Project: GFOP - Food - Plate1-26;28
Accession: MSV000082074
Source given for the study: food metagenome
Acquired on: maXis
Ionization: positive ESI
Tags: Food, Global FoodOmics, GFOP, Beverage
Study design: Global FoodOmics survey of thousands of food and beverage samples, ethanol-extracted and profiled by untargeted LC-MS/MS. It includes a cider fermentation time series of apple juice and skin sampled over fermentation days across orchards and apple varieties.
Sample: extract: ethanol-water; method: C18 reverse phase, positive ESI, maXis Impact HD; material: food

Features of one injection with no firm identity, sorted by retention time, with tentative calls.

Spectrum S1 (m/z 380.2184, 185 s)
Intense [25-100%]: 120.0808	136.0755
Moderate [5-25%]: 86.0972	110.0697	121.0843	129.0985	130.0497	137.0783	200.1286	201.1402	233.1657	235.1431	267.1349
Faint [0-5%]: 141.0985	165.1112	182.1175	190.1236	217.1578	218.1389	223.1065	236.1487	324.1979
Tentatively Tyr-Val-Val, CC(C)C(NC(=O)C(NC(=O)C(N)Cc1ccc(O)cc1)C(C)C)C(=O)O or a related isomer (C19H29N3O5, [M+H]+).
Ranked candidates for C19H29N3O5 [M+H]+: Tyr-Val-Val, CC(C)C(NC(=O)C(NC(=O)C(N)Cc1ccc(O)cc1)C(C)C)C(=O)O, p=0.35; something else, p=0.65
Peak assignments: 86.0972 = C5H12N+; 120.0808 = C8H10N+; 130.0497 = C5H8NO3+; 136.0755 = C8H10NO+; 182.1175 = C10H16NO2+; 200.1286 = C10H18NO3+; 201.1402 = C13H17N2+; 218.1389 = C10H20NO4+; 223.1065 = C11H15N2O3+; 233.1657 = C14H21N2O+; 235.1431 = C13H19N2O2+; 267.1349 = C13H19N2O4+

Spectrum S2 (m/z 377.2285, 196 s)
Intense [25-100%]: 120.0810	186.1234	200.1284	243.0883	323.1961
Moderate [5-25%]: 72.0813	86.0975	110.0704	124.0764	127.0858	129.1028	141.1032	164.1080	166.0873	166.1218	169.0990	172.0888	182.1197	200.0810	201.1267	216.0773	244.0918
Tentative composition C17H33N2O7+. A better scan would help confirm this.
Peak assignments: 72.0813 = C4H10N+; 86.0975 = C5H12N+; 120.0810 = C8H10N+; 124.0764 = C7H10NO+; 127.0858 = C6H11N2O+; 129.1028 = C6H13N2O+; 141.1032 = C7H13N2O+; 164.1080 = C10H14NO+; 166.0873 = C9H12NO2+; 166.1218 = C10H16NO+; 172.0888 = C12H12O+•; 200.1284 = C10H18NO3+; 201.1267 = C14H17O+; 323.1961 = C17H27N2O4+ (loss of 3 H2O)

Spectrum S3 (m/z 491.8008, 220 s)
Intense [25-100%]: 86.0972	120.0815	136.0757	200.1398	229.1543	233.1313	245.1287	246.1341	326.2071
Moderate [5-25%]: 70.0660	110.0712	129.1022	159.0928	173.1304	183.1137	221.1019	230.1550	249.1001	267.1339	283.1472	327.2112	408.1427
By mass alone: 120.0815 C8H10N+, 86.0972 C5H12N+, 70.0660 C4H8N+. No confident formula. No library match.
